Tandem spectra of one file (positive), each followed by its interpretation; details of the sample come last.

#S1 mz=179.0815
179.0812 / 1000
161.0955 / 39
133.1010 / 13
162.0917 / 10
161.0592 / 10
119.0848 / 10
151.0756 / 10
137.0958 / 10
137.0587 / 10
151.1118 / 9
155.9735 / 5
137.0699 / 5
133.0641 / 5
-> Neutral losses: C2H2O to 137.0699. By mass alone: 137.0699 C7H9N2O+. Formula: undetermined. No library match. RT = 0.9 min

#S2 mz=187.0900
187.0887 / 1000 [precursor]
86.0959 / 132 [C5H12N+ (C3H3NOS lost)]
147.1122 / 79
129.1018 / 47 [C6H13N2O+ (C2H2S lost)]
130.0857 / 35
172.0660 / 22
84.0803 / 19 [C5H10N+ (C3H5NOS lost)]
159.0798 / 17
159.1160 / 15
163.9395 / 13
181.9498 / 9
69.0695 / 8 [C5H9+ (C3H6N2OS lost)]
145.0999 / 7
123.9448 / 7
113.0590 / 7
131.0848 / 6
128.9506 / 6
146.9603 / 6
-> Best ion formula, uncertain: C8H15N2OS+. RT = 1.1 min

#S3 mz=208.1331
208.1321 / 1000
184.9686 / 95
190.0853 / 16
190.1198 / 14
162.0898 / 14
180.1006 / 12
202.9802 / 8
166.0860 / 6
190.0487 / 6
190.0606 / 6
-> Composition C12H18NO2+; not identified further. This ion alone may not settle the call. RT = 1.1 min

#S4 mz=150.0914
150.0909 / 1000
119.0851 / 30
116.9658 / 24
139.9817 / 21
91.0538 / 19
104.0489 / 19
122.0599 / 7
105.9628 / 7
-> Composition C9H12NO+; not identified further. RT = 1.2 min

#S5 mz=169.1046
169.1043 / 1000 [precursor]
101.0413 / 100 [C5H9S+ (C5H8 lost)]
87.0257 / 32 [C4H7S+ (C6H10 lost)]
127.0572 / 32 [C7H11S+ (C3H6 lost)]
123.0799 / 32
151.0750 / 29
109.0644 / 23
135.1162 / 21 [C10H15+ (H2S lost)]
141.0543 / 21
127.0753 / 21
141.0909 / 13
109.0283 / 11
111.0437 / 11
115.0574 / 8 [C6H11S+ (C4H6 lost)]
151.0392 / 7
121.0842 / 7
127.0869 / 7
99.0265 / 6 [C5H7S+ (C5H10 lost)]
113.0421 / 6 [C6H9S+ (C4H8 lost)]
-> Best ion formula, uncertain: C10H17S+. RT = 1.3 min

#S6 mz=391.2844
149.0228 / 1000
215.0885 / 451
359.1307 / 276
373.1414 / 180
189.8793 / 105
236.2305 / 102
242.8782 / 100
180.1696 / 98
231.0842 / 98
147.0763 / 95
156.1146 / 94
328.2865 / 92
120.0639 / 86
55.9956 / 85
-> C24H39O4+; most likely C24H38O4 as [M+H]+. No structure assigned. RT = 1.5 min

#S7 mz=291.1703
291.1693 / 1000 [precursor]
273.1592 / 566 [C16H21N2O2+ (H2O lost)]
273.1231 / 60
249.1840 / 33
273.0867 / 23
-> [M+H]+ of C16H22N2O3; a weak lead is Procaterol, CCC(NC(C)C)C(O)c1ccc(O)c2nc(O)ccc12 or something close to it. RT = 1.9 min.
Ranked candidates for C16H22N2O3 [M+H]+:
Procaterol, CCC(NC(C)C)C(O)c1ccc(O)c2nc(O)ccc12, p=39%
CC1CC23NC4CCN2C(=O)CCC32C(CC(=O)C42)C1O (in silico), p=3%
not listed, p=58%

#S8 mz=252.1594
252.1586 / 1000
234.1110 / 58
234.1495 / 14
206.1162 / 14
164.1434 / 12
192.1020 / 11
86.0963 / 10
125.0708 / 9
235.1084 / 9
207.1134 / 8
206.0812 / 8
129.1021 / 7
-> Best ion formula, uncertain: C14H22NO3+. The call may need more than this one scan. RT = 1.9 min

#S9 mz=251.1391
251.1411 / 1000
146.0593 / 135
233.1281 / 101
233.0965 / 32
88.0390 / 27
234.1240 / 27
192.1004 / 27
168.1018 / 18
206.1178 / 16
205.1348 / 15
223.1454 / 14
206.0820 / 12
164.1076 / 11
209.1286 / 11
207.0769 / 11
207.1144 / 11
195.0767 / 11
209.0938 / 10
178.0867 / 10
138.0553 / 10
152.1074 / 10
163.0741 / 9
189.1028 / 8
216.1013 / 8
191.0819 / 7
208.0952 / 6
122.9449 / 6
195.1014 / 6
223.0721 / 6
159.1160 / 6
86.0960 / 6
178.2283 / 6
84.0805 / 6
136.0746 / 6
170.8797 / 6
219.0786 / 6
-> Neutral losses: H2O to 233.1281, CH3NO to 206.1178. Formula candidates: C13H19N2O3+, score 0.90. If right, neutral C13H18N2O3, [M+H]+. Assuming C13H19N2O3+: peaks explained: 233.1281 C13H17N2O2+, 216.1013 C13H14NO2+, 209.1286 C11H17N2O2+, 208.0952 C11H14NO3+, 195.1014 C11H15O3+, 192.1004 C11H14NO2+, 168.1018 C9H14NO2+, 163.0741 C10H11O2+, 159.1160 C12H15+, 152.1074 C9H14NO+, 146.0593 C9H8NO+, 138.0553 C7H8NO2+, 136.0746 C8H10NO+, 88.0390 C3H6NO2+, 86.0960 C5H12N+, 84.0805 C5H10N+. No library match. RT = 2.0 min

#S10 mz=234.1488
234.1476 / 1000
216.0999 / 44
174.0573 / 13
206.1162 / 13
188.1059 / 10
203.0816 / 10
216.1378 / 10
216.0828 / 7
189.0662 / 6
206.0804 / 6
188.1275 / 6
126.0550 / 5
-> Best ion formula, uncertain: C14H20NO2+. RT = 2.0 min

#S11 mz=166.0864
166.0856 / 1000 [precursor]
120.0802 / 22 [C8H10N+ (CH2O2 lost)]
148.0751 / 20 [C9H10NO+ (H2O lost)]
138.0912 / 14 [C8H12NO+ (CO lost)]
148.1115 / 14
124.0753 / 8 [C7H10NO+ (C2H2O lost)]
138.0544 / 8 [C7H8NO2+ (C2H4 lost)]
142.9661 / 7
-> Composition C9H12NO2+; not identified further. This scan alone may not settle the call. RT = 2.0 min

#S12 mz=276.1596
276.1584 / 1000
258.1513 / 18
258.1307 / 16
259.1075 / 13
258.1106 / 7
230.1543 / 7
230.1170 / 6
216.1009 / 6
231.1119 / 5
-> Best ion formula, uncertain: C16H22NO3+. The call may need more than this one scan. RT = 2.4 min

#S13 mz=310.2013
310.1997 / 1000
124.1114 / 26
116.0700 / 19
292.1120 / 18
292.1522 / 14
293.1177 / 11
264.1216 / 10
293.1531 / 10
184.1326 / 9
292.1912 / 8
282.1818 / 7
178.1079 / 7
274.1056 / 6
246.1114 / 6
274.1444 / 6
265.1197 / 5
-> Composition C17H28NO4+; not identified further. RT = 2.5 min

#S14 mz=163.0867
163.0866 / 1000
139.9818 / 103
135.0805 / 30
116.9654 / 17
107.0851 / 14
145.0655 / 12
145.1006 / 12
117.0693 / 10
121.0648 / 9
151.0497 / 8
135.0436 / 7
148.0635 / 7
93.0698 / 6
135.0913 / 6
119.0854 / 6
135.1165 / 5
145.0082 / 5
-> Best ion formula, uncertain: C9H11N2O+. RT = 2.8 min

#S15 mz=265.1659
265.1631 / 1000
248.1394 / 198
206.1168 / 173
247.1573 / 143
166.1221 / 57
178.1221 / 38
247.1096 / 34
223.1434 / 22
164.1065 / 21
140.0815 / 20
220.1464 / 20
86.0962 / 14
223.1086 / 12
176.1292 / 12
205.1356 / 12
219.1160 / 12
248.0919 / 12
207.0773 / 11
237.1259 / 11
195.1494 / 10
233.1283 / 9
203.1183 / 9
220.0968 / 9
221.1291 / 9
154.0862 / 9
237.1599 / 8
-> Neutral losses: NH3 to 248.1394. By mass alone: 166.1221 C10H16NO+, 164.1065 C10H14NO+, 140.0815 C6H10N3O+, 86.0962 C5H12N+. Formula: undetermined. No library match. RT = 2.9 min

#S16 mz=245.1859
86.0959 / 1000 [C5H12N+ (C7H13NO3 lost)]
132.1013 / 82 [C6H14NO2+ (C6H11NO lost)]
-> [M+H]+ of C12H24N2O3; a weak lead is Leucylleucine, CC(C)CC(N)C(=O)NC(CC(C)C)C(=O)O or something close to it. Likely class: Carboxylic acids and derivatives. RT = 3.1 min.
Ranked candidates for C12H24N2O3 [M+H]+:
Leucylleucine, CC(C)CC(N)C(=O)NC(CC(C)C)C(=O)O, p=53%
H-Leu-Ile-OH, CCC(C)C(NC(=O)C(N)CC(C)C)C(=O)O, p=7%
H-Ile-Leu-OH, CCC(C)C(N)C(=O)NC(CC(C)C)C(=O)O, p=4%
not listed, p=36%

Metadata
Source given for the study: environmental samples
Mass spectrometer: LTQ Orbitrap Elite
Setting: surf zone
Method: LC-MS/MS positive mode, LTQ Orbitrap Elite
Material: seawater or river water
Latitude and longitude as deposited: 32.87 N, 117.26 W
Extract: PPL solid-phase extraction
Dataset: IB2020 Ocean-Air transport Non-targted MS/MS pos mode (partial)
